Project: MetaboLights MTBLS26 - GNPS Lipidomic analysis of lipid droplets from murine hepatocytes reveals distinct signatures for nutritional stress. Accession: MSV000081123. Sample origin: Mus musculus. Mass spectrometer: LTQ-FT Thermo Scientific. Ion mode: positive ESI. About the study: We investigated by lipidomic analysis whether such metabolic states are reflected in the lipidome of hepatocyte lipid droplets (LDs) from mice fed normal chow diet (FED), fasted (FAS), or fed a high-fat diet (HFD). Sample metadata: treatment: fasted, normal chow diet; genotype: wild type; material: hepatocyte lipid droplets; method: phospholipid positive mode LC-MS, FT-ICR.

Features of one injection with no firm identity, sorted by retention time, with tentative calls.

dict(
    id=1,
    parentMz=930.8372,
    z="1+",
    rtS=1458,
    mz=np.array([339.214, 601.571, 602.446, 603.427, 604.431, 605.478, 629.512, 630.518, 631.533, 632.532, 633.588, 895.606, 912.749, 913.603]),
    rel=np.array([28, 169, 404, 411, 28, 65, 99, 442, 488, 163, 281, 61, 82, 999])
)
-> Tentative composition C59H110NO6+. What was isolated is the M+2 isotope of that ion.

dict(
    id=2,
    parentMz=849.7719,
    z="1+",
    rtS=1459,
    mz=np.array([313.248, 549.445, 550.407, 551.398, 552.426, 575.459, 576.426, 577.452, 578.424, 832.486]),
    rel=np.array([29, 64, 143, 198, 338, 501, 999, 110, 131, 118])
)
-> Tentative composition C53H102NO6+. What was isolated is the M+1 isotope of that ion.

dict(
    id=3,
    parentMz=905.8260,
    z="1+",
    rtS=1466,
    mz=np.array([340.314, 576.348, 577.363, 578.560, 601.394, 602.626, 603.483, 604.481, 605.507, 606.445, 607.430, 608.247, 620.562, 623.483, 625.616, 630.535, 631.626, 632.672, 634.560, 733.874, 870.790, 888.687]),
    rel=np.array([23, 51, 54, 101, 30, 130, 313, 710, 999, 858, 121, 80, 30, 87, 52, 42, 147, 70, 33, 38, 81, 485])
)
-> Tentative composition C56H109N2O6+. This ion alone may not settle the call. Some main peaks are unassigned, so the spectrum may be mixed.

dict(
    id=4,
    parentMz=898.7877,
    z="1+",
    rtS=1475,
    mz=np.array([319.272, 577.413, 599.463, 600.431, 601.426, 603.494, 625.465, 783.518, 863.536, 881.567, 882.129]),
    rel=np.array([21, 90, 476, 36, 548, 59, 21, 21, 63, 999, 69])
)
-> Tentative composition C57H104NO6+. This scan alone may not settle the call. Some main peaks are unassigned, so the spectrum may be mixed.

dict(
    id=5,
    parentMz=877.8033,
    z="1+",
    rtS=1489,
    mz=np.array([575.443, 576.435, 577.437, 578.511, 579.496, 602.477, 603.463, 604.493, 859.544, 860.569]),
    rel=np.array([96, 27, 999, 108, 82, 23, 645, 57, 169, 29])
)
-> Tentative composition C55H106NO6+. What was isolated is the M+1 isotope of that ion.

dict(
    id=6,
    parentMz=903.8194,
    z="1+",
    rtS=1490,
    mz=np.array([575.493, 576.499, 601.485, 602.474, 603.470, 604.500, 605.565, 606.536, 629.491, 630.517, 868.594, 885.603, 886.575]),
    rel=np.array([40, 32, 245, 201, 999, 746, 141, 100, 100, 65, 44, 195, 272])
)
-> Tentative composition C57H108NO6+. What was isolated is the M+1 isotope of that ion.

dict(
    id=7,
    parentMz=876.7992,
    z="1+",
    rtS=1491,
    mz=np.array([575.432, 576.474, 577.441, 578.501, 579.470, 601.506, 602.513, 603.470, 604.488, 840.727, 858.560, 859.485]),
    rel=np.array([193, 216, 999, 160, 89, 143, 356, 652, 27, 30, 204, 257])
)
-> Tentative composition C55H106NO6+. This scan alone may not settle the call. Some main peaks are unassigned, so the spectrum may be mixed.

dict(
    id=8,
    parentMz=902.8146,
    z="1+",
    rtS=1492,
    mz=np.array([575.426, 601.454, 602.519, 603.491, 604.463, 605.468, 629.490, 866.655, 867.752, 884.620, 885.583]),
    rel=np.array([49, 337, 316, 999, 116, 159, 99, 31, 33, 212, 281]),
    ion=["", "", "C38H68NO4+", "", "", "", "", "", "", "", ""]
)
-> Tentative composition C57H108NO6+. (p = 0.67)

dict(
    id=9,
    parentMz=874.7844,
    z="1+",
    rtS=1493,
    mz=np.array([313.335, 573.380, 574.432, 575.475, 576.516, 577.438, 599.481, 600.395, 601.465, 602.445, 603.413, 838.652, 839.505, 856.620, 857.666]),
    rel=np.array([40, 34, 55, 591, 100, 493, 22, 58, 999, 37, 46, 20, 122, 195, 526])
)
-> Tentative composition C55H104NO6+. Some main peaks are unassigned, so the spectrum may be mixed.

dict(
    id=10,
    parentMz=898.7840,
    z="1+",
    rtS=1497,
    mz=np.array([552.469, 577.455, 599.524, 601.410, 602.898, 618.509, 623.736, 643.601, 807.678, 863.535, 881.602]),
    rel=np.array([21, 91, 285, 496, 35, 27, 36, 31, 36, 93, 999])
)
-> Tentative composition C57H104NO6+. This scan alone may not settle the call. Some main peaks are unassigned, so the spectrum may be mixed.

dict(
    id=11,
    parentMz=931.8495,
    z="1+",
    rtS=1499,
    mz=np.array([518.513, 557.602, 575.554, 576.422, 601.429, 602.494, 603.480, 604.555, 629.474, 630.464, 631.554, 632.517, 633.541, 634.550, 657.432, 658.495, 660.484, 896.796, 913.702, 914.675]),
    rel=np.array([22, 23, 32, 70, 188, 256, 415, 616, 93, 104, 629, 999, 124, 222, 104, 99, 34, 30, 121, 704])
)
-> Ion formula C59H112NO6+; adduct and structure open. What was isolated is the M+1 isotope of that ion. (p = 0.97)

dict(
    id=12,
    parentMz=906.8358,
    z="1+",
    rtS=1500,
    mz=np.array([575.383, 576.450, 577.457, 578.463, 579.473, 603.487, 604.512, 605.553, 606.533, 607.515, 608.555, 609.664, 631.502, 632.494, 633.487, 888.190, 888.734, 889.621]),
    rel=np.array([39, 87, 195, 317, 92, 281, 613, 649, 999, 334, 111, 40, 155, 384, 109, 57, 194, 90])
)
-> Tentative composition C57H110NO6+. What was isolated is the M+2 isotope of that ion.

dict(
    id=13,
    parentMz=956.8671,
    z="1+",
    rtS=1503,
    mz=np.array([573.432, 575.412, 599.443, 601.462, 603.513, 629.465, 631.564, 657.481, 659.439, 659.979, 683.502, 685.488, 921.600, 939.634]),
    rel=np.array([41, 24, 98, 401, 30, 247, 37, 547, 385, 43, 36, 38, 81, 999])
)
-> Tentative composition C61H114NO6+. Some main peaks are unassigned, so the spectrum may be mixed.

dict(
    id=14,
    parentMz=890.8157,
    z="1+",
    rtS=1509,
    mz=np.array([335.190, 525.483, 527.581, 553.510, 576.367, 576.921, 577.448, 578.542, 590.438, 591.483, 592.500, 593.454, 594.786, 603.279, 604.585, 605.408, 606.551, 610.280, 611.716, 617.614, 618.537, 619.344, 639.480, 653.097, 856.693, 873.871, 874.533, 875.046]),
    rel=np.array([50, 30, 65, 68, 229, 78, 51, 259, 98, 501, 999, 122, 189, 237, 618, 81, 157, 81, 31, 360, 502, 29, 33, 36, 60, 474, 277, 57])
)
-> Tentative composition C56H108NO6+. Some main peaks are unassigned, so the spectrum may be mixed.

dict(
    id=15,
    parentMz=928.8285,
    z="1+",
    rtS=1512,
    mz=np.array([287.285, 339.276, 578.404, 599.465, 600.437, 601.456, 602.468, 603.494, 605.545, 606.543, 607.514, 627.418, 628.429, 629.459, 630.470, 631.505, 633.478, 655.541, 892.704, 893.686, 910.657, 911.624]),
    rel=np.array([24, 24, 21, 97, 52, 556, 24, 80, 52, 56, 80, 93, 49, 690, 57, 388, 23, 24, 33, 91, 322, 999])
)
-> Tentative composition C59H110NO6+. This scan alone may not settle the call. Some main peaks are unassigned, so the spectrum may be mixed.

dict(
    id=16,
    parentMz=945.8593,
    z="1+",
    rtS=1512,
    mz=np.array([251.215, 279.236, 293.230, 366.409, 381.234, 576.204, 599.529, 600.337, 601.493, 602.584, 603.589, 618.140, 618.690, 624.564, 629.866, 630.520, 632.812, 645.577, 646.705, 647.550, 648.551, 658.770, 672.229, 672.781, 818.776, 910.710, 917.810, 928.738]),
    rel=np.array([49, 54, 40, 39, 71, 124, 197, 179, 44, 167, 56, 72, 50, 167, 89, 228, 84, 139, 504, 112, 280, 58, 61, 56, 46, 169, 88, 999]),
    ion=["", "", "", "", "", "", "C36H71O6+", "", "", "C40H76NO2+", "", "", "C43H88N+", "", "", "", "", "", "", "", "C40H74NO5+", "", "", "", "C56H100NO2+ (C3H13NO4 lost)", "", "", ""]
)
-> Tentative composition C59H113N2O6+. This ion alone may not settle the call. (p = 0.69)

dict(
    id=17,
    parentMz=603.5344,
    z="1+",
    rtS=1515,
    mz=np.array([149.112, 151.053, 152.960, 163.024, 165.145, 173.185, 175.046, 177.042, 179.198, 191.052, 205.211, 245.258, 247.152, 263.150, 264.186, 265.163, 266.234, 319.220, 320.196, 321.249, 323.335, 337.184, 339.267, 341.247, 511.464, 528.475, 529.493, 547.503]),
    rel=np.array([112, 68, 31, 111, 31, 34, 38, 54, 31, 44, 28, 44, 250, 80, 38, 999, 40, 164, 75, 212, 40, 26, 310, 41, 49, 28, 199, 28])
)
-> Tentative composition C39H71O4+. Some main peaks are unassigned, so the spectrum may be mixed.

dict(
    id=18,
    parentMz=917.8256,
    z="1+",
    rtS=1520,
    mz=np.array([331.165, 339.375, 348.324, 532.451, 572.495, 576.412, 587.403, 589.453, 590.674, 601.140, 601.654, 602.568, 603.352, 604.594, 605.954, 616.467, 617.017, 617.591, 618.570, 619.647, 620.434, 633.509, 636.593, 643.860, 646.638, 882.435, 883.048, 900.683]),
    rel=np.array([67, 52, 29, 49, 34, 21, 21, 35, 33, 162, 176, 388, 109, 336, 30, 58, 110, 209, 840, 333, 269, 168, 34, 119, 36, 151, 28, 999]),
    ion=["", "C22H47N2+", "", "", "", "", "", "", "", "", "", "C36H76NO5+", "", "", "", "", "", "C41H77O3+", "C36H76NO6+", "C41H83N2O+", "", "C39H69O6+", "", "", "", "", "", ""]
)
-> Tentative composition C57H109N2O6+. This ion alone may not settle the call. (p = 0.64)

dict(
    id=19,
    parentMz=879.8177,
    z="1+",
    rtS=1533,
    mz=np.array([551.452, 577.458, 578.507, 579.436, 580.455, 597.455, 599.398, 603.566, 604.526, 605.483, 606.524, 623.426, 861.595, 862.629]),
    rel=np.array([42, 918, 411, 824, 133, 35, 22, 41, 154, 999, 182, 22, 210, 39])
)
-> Ion formula C55H108NO6+; adduct and structure open. What was isolated is the M+1 isotope of that ion.
